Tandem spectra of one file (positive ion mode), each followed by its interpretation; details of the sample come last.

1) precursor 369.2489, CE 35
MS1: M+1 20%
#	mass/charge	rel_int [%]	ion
1	58.0659	9	C3H8N+
2	67.9630	2
3	70.0657	2	C4H8N+
4	84.0813	34	C5H10N+
5	87.0605	2
6	92.9442	2
7	116.1070	3	C6H14NO+
8	126.0913	3	C7H12NO+
9	128.1069	3	C7H14NO+
10	144.1020	4	C7H14NO2+
11	213.1239	2	C10H17N2O3+
12	226.1549	2	C11H20N3O2+
13	235.2392	2
14	241.1545	20	C12H21N2O3+
15	253.1982	2
16	296.1976	2	C15H26N3O3+ loss of C3H7NO
17	324.1912	3
18	369.2493	100	C18H33N4O4+ (precursor)
What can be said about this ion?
Tentative composition C18H33N4O4+. Confidence 0.77. Eluted at 862 s.

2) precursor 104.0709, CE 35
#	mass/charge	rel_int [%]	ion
1	58.0660	7	C3H8N+ loss of CH2O2
2	60.0815	100	C3H10N+ loss of CO2
3	69.0341	7	C4H5O+ loss of H2O + NH3
4	86.0605	19	C4H8NO+ loss of H2O
5	87.0446	36	C4H7O2+ loss of NH3
6	104.0709	11	C4H10NO2+ (precursor)
What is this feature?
Likely formula C4H9NO2 ([M+H]+, ion C4H10NO2+). Confidence 0.88. The spectrum may be mixed. Eluted at 862 s.
Possible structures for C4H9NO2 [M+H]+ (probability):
- gamma-Aminobutyric acid, NCCCC(=O)O: 0.29
- 3-Aminobutanoic acid, CC(N)CC(=O)O: 0.04
- none of these: 0.67

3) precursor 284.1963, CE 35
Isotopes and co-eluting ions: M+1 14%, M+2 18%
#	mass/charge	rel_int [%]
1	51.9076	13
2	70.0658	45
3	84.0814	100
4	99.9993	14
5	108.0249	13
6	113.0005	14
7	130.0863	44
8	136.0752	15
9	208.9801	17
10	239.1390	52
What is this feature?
Precursor loses C2H7N to 239.1390. Tentative formulas, best first: C14H26N3O3+ 0.66. Top candidate: [M+H]+ of C14H25N3O3. Under C14H26N3O3+: peaks explained: 239.1390 C12H19N2O3+, 136.0752 C8H10NO+, 130.0863 C6H12NO2+, 84.0814 C5H10N+, 70.0658 C4H8N+. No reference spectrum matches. Eluted at 861 s.

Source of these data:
Species: Bacteroides fragilis
Mass spectrometer: Thermo Q-Exactive HF
Study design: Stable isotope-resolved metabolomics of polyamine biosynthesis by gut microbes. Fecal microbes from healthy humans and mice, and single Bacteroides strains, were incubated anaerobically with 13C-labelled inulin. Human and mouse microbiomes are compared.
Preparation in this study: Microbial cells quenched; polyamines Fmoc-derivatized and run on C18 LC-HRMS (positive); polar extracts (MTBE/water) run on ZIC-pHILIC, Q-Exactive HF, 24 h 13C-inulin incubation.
Material: microbial cells
Treatment: 13C-labelled inulin tracer
Strain: ATCC 25285
Method: HILIC-HRMS
Time: 24 h
Title: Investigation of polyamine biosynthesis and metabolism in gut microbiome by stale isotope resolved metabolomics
